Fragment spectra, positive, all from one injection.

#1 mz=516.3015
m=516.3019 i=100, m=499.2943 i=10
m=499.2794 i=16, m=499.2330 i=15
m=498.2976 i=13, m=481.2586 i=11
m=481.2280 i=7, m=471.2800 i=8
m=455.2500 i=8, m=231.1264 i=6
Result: Precursor loses CH3NO to 471.2800. Formula: undetermined. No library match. RT = 5.2 min

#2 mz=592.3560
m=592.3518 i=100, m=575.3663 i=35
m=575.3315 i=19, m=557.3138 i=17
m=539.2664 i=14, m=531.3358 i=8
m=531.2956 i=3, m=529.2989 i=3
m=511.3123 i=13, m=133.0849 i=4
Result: Precursor loses NH3 to 575.3315. Formula: undetermined. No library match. RT = 4.6 min

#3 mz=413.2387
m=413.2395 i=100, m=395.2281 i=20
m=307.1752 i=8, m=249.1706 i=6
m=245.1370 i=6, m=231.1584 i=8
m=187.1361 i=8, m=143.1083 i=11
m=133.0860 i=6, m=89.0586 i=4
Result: Precursor loses H2O to 395.2281. Fragments with one fitting formula: 89.0586 C4H9O2+. Formula: undetermined. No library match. RT = 4.8 min

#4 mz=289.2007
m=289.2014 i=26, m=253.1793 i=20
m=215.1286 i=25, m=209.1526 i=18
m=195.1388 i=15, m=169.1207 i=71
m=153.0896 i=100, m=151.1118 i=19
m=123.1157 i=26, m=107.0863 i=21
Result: C15H29O5+; most likely C15H28O5 as [M+H]+. No structure assigned. RT = 4.8 min

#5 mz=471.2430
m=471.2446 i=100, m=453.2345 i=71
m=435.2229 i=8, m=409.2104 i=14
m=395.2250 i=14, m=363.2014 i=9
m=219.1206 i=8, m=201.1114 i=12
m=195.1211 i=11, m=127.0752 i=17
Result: Precursor loses H2O to 453.2345, 2 H2O to 435.2229. Formula: undetermined. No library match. RT = 4.7 min

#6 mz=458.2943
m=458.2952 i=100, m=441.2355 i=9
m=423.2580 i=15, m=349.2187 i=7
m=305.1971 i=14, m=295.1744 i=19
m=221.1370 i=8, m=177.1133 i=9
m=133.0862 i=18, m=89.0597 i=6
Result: Precursor loses H2O + NH3 to 423.2580. Fragments with one fitting formula: 89.0597 C4H9O2+. Formula: undetermined. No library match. RT = 5.0 min

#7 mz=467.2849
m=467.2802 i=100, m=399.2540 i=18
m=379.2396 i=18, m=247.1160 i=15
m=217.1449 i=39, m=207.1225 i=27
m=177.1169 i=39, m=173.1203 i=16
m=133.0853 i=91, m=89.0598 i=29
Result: Best ion formula, uncertain: C22H43O10+. (p = 0.77). RT = 4.7 min.
Assigned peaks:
  467.2802 C22H43O10+ (precursor)
  247.1160 C11H19O6+
  207.1225 C9H19O5+
  133.0853 C6H13O3+
  89.0598 C4H9O2+
Possible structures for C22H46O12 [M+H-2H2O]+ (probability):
  undecaethylene glycol, OCCOCCOCCOCCOCCOCCOCCOCCOCCOCCOCCO 30%
  not listed 70%

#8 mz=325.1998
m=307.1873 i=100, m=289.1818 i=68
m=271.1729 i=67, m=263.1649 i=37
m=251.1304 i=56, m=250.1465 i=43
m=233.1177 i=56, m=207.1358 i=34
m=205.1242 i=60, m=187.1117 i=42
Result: Best ion formula, uncertain: C18H29O5+. A better scan would help confirm this. RT = 5.2 min

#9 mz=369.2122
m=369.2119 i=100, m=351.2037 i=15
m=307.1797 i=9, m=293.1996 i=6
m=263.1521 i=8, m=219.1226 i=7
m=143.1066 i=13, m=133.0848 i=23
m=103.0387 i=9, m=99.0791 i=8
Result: Fragments with one fitting formula: 103.0387 C4H7O3+. Formula candidates: C17H29N4O5+ 0.31. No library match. RT = 4.6 min

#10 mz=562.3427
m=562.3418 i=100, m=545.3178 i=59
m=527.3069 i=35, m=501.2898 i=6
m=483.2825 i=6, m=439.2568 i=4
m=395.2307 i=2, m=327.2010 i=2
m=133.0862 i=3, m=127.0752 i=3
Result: Precursor loses NH3 to 545.3178, H2O + NH3 to 527.3069. Formula candidates: C28H49N3NaO7+ 0.09. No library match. RT = 4.7 min

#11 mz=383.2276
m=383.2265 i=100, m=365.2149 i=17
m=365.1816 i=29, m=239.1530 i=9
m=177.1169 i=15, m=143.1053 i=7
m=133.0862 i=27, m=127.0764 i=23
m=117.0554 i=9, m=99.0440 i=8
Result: Precursor loses H2O to 365.2149. Fragments with one fitting formula: 133.0862 C6H13O3+, 127.0764 C7H11O2+, 117.0554 C5H9O3+. Formula: undetermined. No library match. RT = 4.8 min

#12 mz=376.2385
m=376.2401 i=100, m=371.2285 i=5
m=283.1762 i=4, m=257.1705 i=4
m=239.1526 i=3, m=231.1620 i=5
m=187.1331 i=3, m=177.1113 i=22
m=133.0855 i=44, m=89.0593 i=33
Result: Fragments with one fitting formula: 89.0593 C4H9O2+. Formula: undetermined. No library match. RT = 5.2 min

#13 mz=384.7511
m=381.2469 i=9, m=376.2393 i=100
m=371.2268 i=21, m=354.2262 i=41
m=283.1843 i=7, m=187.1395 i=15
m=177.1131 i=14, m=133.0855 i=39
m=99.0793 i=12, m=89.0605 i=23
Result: Fragments with one fitting formula: 89.0605 C4H9O2+. Formula: undetermined. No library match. RT = 5.2 min

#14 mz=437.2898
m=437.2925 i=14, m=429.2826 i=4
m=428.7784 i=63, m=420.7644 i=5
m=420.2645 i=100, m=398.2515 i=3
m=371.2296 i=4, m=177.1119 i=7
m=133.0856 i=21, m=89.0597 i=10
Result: Precursor loses NH3 to 420.2645. Fragments with one fitting formula: 89.0597 C4H9O2+. Formula: undetermined. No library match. RT = 5.3 min

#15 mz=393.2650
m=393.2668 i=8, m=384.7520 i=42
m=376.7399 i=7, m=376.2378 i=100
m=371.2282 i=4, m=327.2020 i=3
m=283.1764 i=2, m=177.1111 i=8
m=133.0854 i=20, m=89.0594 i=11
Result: Precursor loses NH3 to 376.2378. Fragments with one fitting formula: 89.0594 C4H9O2+. Formula: undetermined. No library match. RT = 5.2 min

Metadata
Organism or sample type: Escherichia coli
Acquired on: TripleTOF 6600
Sample metadata: strain: W3110; time: 24 h (stationary phase)
Dataset: Multi-omics of E coli W3110 microbeMASST submission
